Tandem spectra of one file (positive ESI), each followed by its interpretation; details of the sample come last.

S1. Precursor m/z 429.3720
<peak mz="165.0905" i="1.00"/> = C10H13O2+
<peak mz="177.0903" i="0.30"/> = C11H13O2+
<peak mz="205.1225" i="0.25"/> = C13H17O2+
<peak mz="191.1066" i="0.21"/> = C12H15O2+
<peak mz="163.1109" i="0.20"/> = C11H15O+
<peak mz="149.0962" i="0.19"/> = C10H13O+
<peak mz="137.0957" i="0.10"/> = C9H13O+
<peak mz="175.1119" i="0.10"/> = C12H15O+
<peak mz="166.0961" i="0.10"/>
<peak mz="201.1260" i="0.09"/> = C14H17O+
-> Best ion formula, uncertain: C29H49O2+. Confidence 0.58. Eluted at 663 s.
Ranked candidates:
  Cc1c(C)c2c(c(C)c1O)C=CC(C)(CCCC(C)CCCC(C)CCCC(C)C)O2 as [M+H]+ (0.30)
  Tocopherylquinone, CC1=C(C)C(=O)C(CCC(C)(O)CCCC(C)CCCC(C)CCCC(C)C)=C(C)C1=O as [M+H-H2O]+ (0.07)
  something else (0.63)

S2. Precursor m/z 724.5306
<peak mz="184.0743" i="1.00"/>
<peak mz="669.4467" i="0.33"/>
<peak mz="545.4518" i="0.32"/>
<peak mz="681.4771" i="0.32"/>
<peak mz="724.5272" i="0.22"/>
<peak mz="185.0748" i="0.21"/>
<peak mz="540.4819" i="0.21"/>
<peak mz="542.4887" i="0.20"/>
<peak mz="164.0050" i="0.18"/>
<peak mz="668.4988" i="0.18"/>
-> Best ion formula, uncertain: C41H75NO7P+. This scan alone may not settle the call. Eluted at 687 s.

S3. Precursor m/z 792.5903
<peak mz="184.0732" i="1.00"/>
<peak mz="792.5883" i="0.16"/> = C46H83NO7P+ (precursor)
<peak mz="733.5174" i="0.11"/> = C43H74O7P+ loss of C3H9N
<peak mz="185.0758" i="0.06"/>
<peak mz="146.9826" i="0.05"/>
<peak mz="735.5266" i="0.05"/>
-> A weak lead: PC O-38:6, C46H82NO7P, [M+H]+. This scan alone may not settle the call. Confidence 0.69. Eluted at 681 s.

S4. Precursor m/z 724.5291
<peak mz="184.0736" i="1.00"/>
<peak mz="146.9826" i="0.26"/>
<peak mz="337.2685" i="0.20"/>
<peak mz="724.5206" i="0.18"/> = C41H75NO7P+ (precursor)
<peak mz="339.2898" i="0.17"/> = C21H39O3+
<peak mz="185.0723" i="0.14"/>
<peak mz="279.2731" i="0.14"/>
<peak mz="669.4572" i="0.14"/>
<peak mz="668.5090" i="0.13"/> = C39H73O6P+•
<peak mz="542.5077" i="0.13"/>
-> C41H75NO7P+; most likely C41H74NO7P as [M+H]+. No structure assigned. Likely class: Glycerophospholipids. This scan alone may not settle the call. Confidence 0.91. Eluted at 686 s.

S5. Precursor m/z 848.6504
<peak mz="184.0732" i="1.00"/>
<peak mz="848.6463" i="0.25"/> = C50H91NO7P+ (precursor)
<peak mz="787.5577" i="0.16"/>
<peak mz="782.5571" i="0.15"/>
<peak mz="780.5406" i="0.11"/>
<peak mz="786.5396" i="0.11"/>
<peak mz="789.5715" i="0.10"/>
<peak mz="361.3448" i="0.08"/> = C25H45O+
<peak mz="783.5845" i="0.07"/>
<peak mz="146.9806" i="0.07"/>
-> C50H91NO7P+; most likely C50H90NO7P as [M+H]+. No structure assigned. Confidence 0.75. Eluted at 667 s.

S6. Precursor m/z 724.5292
<peak mz="184.0730" i="1.00"/>
<peak mz="185.0799" i="0.21"/> = C9H13O4+
<peak mz="668.5020" i="0.16"/> = C38H71NO6P+ loss of C3H4O
<peak mz="146.9825" i="0.15"/>
<peak mz="669.4479" i="0.11"/>
<peak mz="542.4924" i="0.09"/> = C36H64NO2+ loss of C5H11O5P
<peak mz="545.4550" i="0.09"/> = C35H61O4+ loss of C6H14NO3P
<peak mz="540.4763" i="0.08"/> = C36H62NO2+ loss of C5H13O5P
<peak mz="664.4688" i="0.08"/> = C38H67NO6P+ loss of C3H8O
<peak mz="541.4774" i="0.08"/> = C40H61+ loss of CH14NO7P
-> Best ion formula, uncertain: C41H75NO7P+. This scan alone may not settle the call. Confidence 0.73. Eluted at 666 s.

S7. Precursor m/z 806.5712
<peak mz="806.5676" i="1.00"/> = C46H81NO8P+ (precursor)
<peak mz="184.0735" i="0.75"/>
<peak mz="146.9814" i="0.73"/>
<peak mz="747.4918" i="0.64"/> = C43H72O8P+ loss of C3H9N
<peak mz="623.5045" i="0.63"/>
<peak mz="625.5241" i="0.46"/>
<peak mz="624.5124" i="0.33"/>
<peak mz="749.5039" i="0.30"/>
<peak mz="748.4988" i="0.22"/> = C43H73O8P+•
<peak mz="601.5190" i="0.20"/> = C39H69O4+
-> C46H81NO8P+; most likely C46H80NO8P as [M+H]+. No structure assigned. Likely class: Glycerophospholipids. This scan alone may not settle the call. Confidence 0.82. Eluted at 709 s.

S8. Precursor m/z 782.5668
<peak mz="184.0731" i="1.00"/>
<peak mz="782.5652" i="0.23"/> = C44H81NO8P+ (precursor)
<peak mz="146.9815" i="0.23"/>
<peak mz="780.5523" i="0.22"/>
<peak mz="723.4924" i="0.14"/> = C41H72O8P+ loss of C3H9N
<peak mz="597.4824" i="0.13"/> = C32H70O7P+ loss of C12H11NO
<peak mz="599.5026" i="0.12"/> = C39H67O4+ loss of C5H14NO4P
<peak mz="721.4750" i="0.12"/>
<peak mz="577.5146" i="0.06"/> = C37H69O4+
<peak mz="598.4902" i="0.06"/>
-> Best ion formula, uncertain: C44H81NO8P+. Likely class: Glycerophospholipids. Confidence 0.70. Eluted at 663 s.

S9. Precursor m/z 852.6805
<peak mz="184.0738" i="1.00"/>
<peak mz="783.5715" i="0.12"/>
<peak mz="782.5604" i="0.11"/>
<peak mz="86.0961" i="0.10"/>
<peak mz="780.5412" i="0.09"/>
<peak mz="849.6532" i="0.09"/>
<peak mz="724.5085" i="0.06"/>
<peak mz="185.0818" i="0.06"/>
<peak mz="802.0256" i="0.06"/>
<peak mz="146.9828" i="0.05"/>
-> Best ion formula, uncertain: C50H95NO7P+. Eluted at 671 s.

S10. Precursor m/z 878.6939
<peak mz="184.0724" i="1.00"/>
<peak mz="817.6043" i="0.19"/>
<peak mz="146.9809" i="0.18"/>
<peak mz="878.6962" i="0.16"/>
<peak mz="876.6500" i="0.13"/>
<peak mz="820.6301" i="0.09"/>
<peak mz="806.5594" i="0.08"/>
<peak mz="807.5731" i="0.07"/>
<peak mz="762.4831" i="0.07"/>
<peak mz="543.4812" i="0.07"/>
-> C52H97NO7P+; most likely C52H96NO7P as [M+H]+. No structure assigned. This scan alone may not settle the call. Confidence 0.78. Eluted at 690 s.

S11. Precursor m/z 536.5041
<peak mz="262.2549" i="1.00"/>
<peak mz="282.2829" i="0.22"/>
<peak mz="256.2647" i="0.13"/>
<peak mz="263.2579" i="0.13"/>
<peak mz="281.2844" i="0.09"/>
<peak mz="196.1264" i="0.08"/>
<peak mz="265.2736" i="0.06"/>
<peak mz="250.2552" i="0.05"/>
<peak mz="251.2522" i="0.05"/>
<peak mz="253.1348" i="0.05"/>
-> The ion is C34H66NO3+. This scan alone may not settle the call. Eluted at 685 s.

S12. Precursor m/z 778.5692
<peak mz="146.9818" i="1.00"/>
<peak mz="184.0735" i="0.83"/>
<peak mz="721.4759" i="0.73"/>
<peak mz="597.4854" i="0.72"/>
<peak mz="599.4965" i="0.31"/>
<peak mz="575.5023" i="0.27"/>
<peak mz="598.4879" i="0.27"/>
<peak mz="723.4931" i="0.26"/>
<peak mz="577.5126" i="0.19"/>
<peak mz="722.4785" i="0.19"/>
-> Best ion formula, uncertain: C45H81NO7P+. This scan alone may not settle the call. Eluted at 677 s.

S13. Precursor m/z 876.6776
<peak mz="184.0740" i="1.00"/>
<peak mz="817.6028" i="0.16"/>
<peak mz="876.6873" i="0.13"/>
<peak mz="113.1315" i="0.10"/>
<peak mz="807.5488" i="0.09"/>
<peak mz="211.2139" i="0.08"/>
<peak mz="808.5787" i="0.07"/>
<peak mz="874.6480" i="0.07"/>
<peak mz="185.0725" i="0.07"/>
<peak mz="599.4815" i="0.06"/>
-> Best ion formula, uncertain: C50H96NNaO7P+. This ion alone may not settle the call. Eluted at 672 s.

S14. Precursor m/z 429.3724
<peak mz="165.0903" i="1.00"/> = C10H13O2+
<peak mz="191.1052" i="0.25"/> = C12H15O2+
<peak mz="177.0908" i="0.22"/> = C11H13O2+
<peak mz="149.0967" i="0.21"/>
<peak mz="205.1211" i="0.21"/> = C13H17O2+
<peak mz="167.0703" i="0.20"/>
<peak mz="137.0971" i="0.14"/>
<peak mz="163.1115" i="0.11"/> = C11H15O+
<peak mz="219.1393" i="0.10"/>
<peak mz="151.0758" i="0.10"/> = C9H11O2+
-> Best ion formula, uncertain: C29H49O2+. Confidence 0.58. Eluted at 661 s.
Ranked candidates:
  Cc1c(C)c2c(c(C)c1O)C=CC(C)(CCCC(C)CCCC(C)CCCC(C)C)O2 as [M+H]+ (0.30)
  Tocopherylquinone, CC1=C(C)C(=O)C(CCC(C)(O)CCCC(C)CCCC(C)CCCC(C)C)=C(C)C1=O as [M+H-H2O]+ (0.07)
  something else (0.63)

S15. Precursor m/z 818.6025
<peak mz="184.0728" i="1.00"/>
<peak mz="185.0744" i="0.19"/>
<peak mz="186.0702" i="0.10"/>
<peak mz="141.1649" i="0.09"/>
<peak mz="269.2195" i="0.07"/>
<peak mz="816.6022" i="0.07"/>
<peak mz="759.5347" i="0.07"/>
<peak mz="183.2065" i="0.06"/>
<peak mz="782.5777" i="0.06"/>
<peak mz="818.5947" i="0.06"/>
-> A weak lead: PC O-40:7, C48H84NO7P, [M+H]+. This scan alone may not settle the call. Confidence 0.54. Eluted at 705 s.

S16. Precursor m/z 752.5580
<peak mz="184.0725" i="1.00"/>
<peak mz="389.3051" i="0.57"/> = C25H41O3+
<peak mz="573.4832" i="0.48"/>
<peak mz="146.9816" i="0.41"/>
<peak mz="709.3766" i="0.39"/>
<peak mz="361.2724" i="0.30"/> = C23H37O3+
<peak mz="385.2745" i="0.26"/>
<peak mz="164.0081" i="0.25"/>
<peak mz="710.3810" i="0.24"/>
<peak mz="364.2604" i="0.21"/> = C18H39NO4P+
-> Best ion formula, uncertain: C43H79NO7P+. Likely class: Glycerophospholipids. Confidence 0.75. Eluted at 708 s.

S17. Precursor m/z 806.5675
<peak mz="184.0726" i="1.00"/>
<peak mz="146.9820" i="0.78"/>
<peak mz="806.5652" i="0.75"/> = C46H81NO8P+ (precursor)
<peak mz="623.5023" i="0.73"/> = C41H67O4+ loss of C5H14NO4P
<peak mz="749.5043" i="0.66"/>
<peak mz="747.4951" i="0.55"/> = C43H72O8P+ loss of C3H9N
<peak mz="625.5151" i="0.44"/>
<peak mz="624.5046" i="0.31"/>
<peak mz="748.4902" i="0.30"/> = C42H71NO8P+ loss of C4H10
<peak mz="603.5289" i="0.22"/>
-> A weak lead: PC 38:6, C46H80NO8P, [M+H]+. Confidence 0.62. Eluted at 698 s.

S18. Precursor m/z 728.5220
<peak mz="184.0724" i="1.00"/>
<peak mz="146.9818" i="0.13"/>
<peak mz="545.4517" i="0.10"/>
<peak mz="339.2890" i="0.09"/> = C21H39O3+
<peak mz="669.4456" i="0.08"/> = C37H66O8P+ loss of C3H9N
<peak mz="728.5251" i="0.07"/> = C40H75NO8P+ (precursor)
<peak mz="337.2720" i="0.04"/> = C21H37O3+
-> C40H75NO8P+; most likely C40H74NO8P as [M+H]+. No structure assigned. Likely class: Glycerophospholipids. Confidence 0.89. Eluted at 662 s.

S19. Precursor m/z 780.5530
<peak mz="184.0732" i="1.00"/>
<peak mz="146.9822" i="0.69"/> = C2H5NaO4P+
<peak mz="597.4860" i="0.52"/>
<peak mz="721.4799" i="0.46"/>
<peak mz="780.5519" i="0.45"/> = C42H80NNaO8P+ (precursor)
<peak mz="599.5016" i="0.35"/>
<peak mz="723.4950" i="0.34"/>
<peak mz="575.5072" i="0.19"/>
<peak mz="577.5176" i="0.17"/> = C37H69O4+
<peak mz="598.4857" i="0.16"/>
-> Best ion formula, uncertain: C42H80NNaO8P+. Likely class: Glycerophospholipids. Confidence 0.62. Eluted at 682 s.

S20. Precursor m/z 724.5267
<peak mz="184.0735" i="1.00"/>
<peak mz="722.5536" i="0.25"/>
<peak mz="668.5011" i="0.14"/> = C38H71NO6P+ loss of C3H4O
<peak mz="523.4680" i="0.12"/>
<peak mz="542.4858" i="0.12"/>
<peak mz="666.4842" i="0.11"/> = C38H69NO6P+ loss of C3H6O
<peak mz="545.4467" i="0.09"/>
<peak mz="664.4592" i="0.09"/>
<peak mz="669.4470" i="0.08"/>
<peak mz="544.5032" i="0.08"/>
-> Best ion formula, uncertain: C41H75NO7P+. Eluted at 662 s.

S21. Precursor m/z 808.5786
<peak mz="184.0724" i="1.00"/>
<peak mz="808.5791" i="0.73"/> = C44H84NNaO8P+ (precursor)
<peak mz="146.9818" i="0.66"/> = C2H5NaO4P+
<peak mz="806.5641" i="0.61"/>
<peak mz="623.5022" i="0.44"/> = C41H67O4+ loss of C3H17NNaO4P
<peak mz="747.4941" i="0.37"/>
<peak mz="625.5201" i="0.36"/> = C41H69O4+ loss of C3H15NNaO4P
<peak mz="749.5068" i="0.35"/> = C41H75NaO8P+ loss of C3H9N
<peak mz="750.5123" i="0.28"/> = C41H76NaO8P+•
<peak mz="624.5046" i="0.26"/> = C35H72NNaO4P+ loss of C9H12O4
-> Best ion formula, uncertain: C44H84NNaO8P+. Confidence 0.52. Eluted at 692 s.

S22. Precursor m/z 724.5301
<peak mz="184.0730" i="1.00"/>
<peak mz="523.4692" i="0.20"/> = C33H63O4+
<peak mz="544.5054" i="0.14"/> = C36H66NO2+ loss of C5H9O5P
<peak mz="585.5173" i="0.13"/>
<peak mz="146.9826" i="0.11"/>
<peak mz="540.4706" i="0.11"/>
<peak mz="337.2796" i="0.10"/>
<peak mz="668.4858" i="0.09"/>
<peak mz="185.0759" i="0.09"/>
<peak mz="665.4694" i="0.07"/>
-> C41H75NO7P+; most likely C41H74NO7P as [M+H]+. No structure assigned. Likely class: Glycerophospholipids. This scan alone may not settle the call. Confidence 0.86. Eluted at 670 s.

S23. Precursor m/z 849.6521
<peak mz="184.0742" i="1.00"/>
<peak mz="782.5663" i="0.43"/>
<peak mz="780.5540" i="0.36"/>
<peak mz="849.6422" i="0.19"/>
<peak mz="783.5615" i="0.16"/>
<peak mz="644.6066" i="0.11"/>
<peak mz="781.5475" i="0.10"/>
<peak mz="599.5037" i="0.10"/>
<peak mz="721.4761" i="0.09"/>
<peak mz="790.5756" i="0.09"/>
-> A weak lead: PC O-42:6, C50H90NO7P, [M+H]+. The selected precursor is its M+1 isotope peak. Confidence 0.66. Eluted at 697 s.

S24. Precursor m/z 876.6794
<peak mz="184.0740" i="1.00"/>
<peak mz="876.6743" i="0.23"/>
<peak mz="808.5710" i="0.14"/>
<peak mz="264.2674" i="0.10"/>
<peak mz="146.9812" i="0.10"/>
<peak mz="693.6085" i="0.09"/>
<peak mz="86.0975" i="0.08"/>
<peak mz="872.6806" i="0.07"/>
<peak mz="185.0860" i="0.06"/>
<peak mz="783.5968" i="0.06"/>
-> The ion is C52H95NO7P+. This scan alone may not settle the call. Eluted at 669 s.

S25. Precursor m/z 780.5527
<peak mz="184.0728" i="1.00"/>
<peak mz="146.9818" i="0.87"/> = C2H5NaO4P+
<peak mz="597.4838" i="0.52"/>
<peak mz="780.5511" i="0.52"/> = C42H80NNaO8P+ (precursor)
<peak mz="599.5005" i="0.40"/>
<peak mz="723.4973" i="0.37"/>
<peak mz="721.4788" i="0.34"/> = C39H71NaO8P+ loss of C3H9N
<peak mz="577.5161" i="0.21"/>
<peak mz="575.5015" i="0.18"/>
<peak mz="598.4909" i="0.16"/> = C33H70NNaO4P+ loss of C9H10O4
-> Best ion formula, uncertain: C42H80NNaO8P+. Confidence 0.62. Eluted at 681 s.

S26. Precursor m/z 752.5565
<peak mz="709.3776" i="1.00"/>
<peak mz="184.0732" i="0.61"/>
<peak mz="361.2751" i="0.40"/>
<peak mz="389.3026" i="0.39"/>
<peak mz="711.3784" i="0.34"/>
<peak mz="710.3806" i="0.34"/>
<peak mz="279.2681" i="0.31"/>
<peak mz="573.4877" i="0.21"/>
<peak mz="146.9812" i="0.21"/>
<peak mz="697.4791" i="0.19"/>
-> The ion is C43H79NO7P+. Eluted at 699 s.

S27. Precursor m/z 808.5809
<peak mz="184.0727" i="1.00"/>
<peak mz="146.9814" i="0.61"/> = C2H5NaO4P+
<peak mz="806.5638" i="0.60"/>
<peak mz="747.4933" i="0.52"/>
<peak mz="808.5821" i="0.41"/> = C44H84NNaO8P+ (precursor)
<peak mz="623.4984" i="0.40"/>
<peak mz="749.5096" i="0.38"/> = C41H75NaO8P+ loss of C3H9N
<peak mz="625.5181" i="0.34"/> = C41H69O4+ loss of C3H15NNaO4P
<peak mz="748.4932" i="0.27"/>
<peak mz="624.4988" i="0.24"/>
-> Best ion formula, uncertain: C44H84NNaO8P+. Likely class: Glycerophospholipids. This scan alone may not settle the call. Confidence 0.86. Eluted at 695 s.

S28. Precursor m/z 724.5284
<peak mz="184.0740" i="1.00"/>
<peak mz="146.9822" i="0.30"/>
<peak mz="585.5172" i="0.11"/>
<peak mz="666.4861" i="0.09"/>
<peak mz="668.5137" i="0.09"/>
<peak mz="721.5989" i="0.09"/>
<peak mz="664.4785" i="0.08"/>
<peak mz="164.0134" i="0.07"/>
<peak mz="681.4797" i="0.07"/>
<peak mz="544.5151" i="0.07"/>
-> Best ion formula, uncertain: C41H75NO7P+. Eluted at 684 s.

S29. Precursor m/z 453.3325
<peak mz="187.0365" i="1.00"/> = C9H8NaO3+
<peak mz="188.0415" i="0.14"/>
<peak mz="453.3362" i="0.10"/> = C28H46NaO3+ (precursor)
<peak mz="205.0464" i="0.09"/>
<peak mz="394.3613" i="0.05"/>
<peak mz="228.0730" i="0.04"/>
<peak mz="190.0935" i="0.04"/>
-> Best ion formula, uncertain: C28H46NaO3+. This ion alone may not settle the call. Confidence 0.80. Eluted at 659 s.

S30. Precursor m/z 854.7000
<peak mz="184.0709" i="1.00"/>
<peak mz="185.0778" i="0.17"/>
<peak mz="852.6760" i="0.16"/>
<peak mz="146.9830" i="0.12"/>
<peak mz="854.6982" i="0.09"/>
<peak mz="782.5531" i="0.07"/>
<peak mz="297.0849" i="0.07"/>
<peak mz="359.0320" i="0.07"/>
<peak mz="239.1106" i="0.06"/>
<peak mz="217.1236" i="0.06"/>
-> Best ion formula, uncertain: C50H97NO7P+. This scan alone may not settle the call. Eluted at 691 s.

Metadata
Organism or sample type: Homo sapiens
Mass spectrometer: maXis
Preparation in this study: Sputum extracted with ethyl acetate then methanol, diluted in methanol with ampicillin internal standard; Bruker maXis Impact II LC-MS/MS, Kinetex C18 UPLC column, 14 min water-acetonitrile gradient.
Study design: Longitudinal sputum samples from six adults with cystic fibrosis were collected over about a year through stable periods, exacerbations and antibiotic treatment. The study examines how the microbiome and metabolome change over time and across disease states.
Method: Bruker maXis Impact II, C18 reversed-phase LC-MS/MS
Clinical group: cystic fibrosis
Extract: ethyl acetate and methanol
Material: sputum
Project: Longitudinal CF Sputum Samples
MassIVE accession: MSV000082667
